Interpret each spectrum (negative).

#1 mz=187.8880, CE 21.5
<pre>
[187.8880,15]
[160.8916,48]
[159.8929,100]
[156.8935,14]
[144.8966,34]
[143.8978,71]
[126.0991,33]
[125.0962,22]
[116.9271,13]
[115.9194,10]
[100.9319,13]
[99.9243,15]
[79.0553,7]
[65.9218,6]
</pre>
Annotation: Reads as inorganic or metal-containing ion. Estimated probability 0.80. It comes off at 15.1 min.

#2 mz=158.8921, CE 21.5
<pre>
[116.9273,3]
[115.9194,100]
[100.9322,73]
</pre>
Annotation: Reads as inorganic or metal-containing ion. Estimated probability 0.80. The spectrum may be mixed. It comes off at 16.0 min.

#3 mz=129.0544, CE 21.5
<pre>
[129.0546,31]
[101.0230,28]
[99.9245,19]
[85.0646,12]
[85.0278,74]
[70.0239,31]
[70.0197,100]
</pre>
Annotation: No formula scored well. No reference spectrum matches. The spectrum may be mixed. It comes off at 14.7 min.

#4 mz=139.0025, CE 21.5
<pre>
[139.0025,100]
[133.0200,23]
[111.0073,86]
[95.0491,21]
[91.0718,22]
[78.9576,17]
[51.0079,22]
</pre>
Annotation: Reads as inorganic or metal-containing ion. A better scan would help confirm this. Estimated probability 0.78. The spectrum may be mixed. It comes off at 16.4 min.

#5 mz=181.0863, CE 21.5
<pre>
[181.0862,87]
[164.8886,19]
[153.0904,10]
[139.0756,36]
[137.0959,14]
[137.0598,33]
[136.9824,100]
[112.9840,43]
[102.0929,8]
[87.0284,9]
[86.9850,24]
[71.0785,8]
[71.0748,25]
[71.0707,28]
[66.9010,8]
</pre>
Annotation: Neutral losses: C2H2O to 139.0756. No formula scored well. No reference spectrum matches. The spectrum may be mixed. It comes off at 16.3 min.

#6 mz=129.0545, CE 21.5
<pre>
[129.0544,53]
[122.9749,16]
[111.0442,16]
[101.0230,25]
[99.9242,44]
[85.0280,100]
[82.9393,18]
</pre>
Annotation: No formula scored well. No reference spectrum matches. The spectrum may be mixed. It comes off at 16.2 min.

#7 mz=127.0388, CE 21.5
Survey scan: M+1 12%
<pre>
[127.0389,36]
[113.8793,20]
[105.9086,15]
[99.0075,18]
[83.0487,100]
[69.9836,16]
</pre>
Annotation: Neutral losses: C2H4 to 99.0075, CO2 to 83.0487. No formula scored well. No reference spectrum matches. It comes off at 16.2 min.

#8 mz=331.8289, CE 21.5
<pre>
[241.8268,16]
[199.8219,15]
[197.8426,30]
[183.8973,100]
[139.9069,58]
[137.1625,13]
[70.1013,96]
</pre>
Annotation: Reads as inorganic or metal-containing ion. Estimated probability 0.80. It comes off at 16.6 min.

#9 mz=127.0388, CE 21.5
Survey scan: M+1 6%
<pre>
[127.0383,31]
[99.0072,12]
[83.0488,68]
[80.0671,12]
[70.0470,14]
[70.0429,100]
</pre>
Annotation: Neutral losses: C2H4 to 99.0072, CO2 to 83.0488. No formula scored well. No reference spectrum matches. It comes off at 14.8 min.

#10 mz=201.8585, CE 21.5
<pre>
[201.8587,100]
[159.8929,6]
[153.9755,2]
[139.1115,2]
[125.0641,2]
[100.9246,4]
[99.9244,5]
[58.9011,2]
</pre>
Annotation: Reads as inorganic or metal-containing ion. Estimated probability 0.80. It comes off at 16.6 min.

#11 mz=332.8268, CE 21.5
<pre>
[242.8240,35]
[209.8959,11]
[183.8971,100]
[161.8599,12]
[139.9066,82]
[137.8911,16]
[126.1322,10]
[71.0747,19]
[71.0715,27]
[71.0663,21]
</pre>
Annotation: Reads as inorganic or metal-containing ion. Estimated probability 0.80. It comes off at 15.1 min.

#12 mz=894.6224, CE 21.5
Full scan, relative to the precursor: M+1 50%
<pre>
[894.6227,54] C50H89NO10P- (precursor)
[850.6028,5]
[738.7269,4]
[738.5096,40] C41H73NO8P-
[540.8381,4]
[279.2330,100] C18H31O2-
[210.1096,4]
[184.1830,4]
[119.0224,3]
[71.0738,10]
[71.0697,6]
</pre>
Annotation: A weak lead: PS 44:4, C50H90NO10P, [M-H]-. Estimated probability 0.63. It comes off at 14.8 min.

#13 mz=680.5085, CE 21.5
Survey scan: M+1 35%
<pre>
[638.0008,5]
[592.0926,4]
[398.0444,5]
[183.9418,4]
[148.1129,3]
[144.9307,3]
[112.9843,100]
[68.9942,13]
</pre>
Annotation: Tentative composition C37H71NNaO8-. Another ion of the same compound would help confirm this. It comes off at 15.3 min.

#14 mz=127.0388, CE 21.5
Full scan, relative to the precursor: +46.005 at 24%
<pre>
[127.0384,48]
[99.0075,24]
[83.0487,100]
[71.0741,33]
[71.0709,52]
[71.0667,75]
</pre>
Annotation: Neutral losses: C2H4 to 99.0075, CO2 to 83.0487. No formula scored well. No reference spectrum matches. It comes off at 15.2 min.

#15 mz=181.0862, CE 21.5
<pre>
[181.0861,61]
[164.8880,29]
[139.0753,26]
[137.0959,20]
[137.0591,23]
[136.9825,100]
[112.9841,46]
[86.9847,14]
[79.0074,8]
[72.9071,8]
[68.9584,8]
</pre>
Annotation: No formula scored well. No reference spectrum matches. The spectrum may be mixed. It comes off at 15.1 min.

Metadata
Species: Solanum lycopersicum
Acquired on: Thermo Q Exactive Plus Orbitrap
Study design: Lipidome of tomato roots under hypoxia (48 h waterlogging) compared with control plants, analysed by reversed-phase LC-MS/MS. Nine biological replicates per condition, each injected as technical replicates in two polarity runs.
Sample metadata: strain: Moneymaker; treatment: control (no waterlogging); material: roots; extract: isopropanol/chloroform/methanol lipid extraction; method: C30 reversed phase, negative mode
Title: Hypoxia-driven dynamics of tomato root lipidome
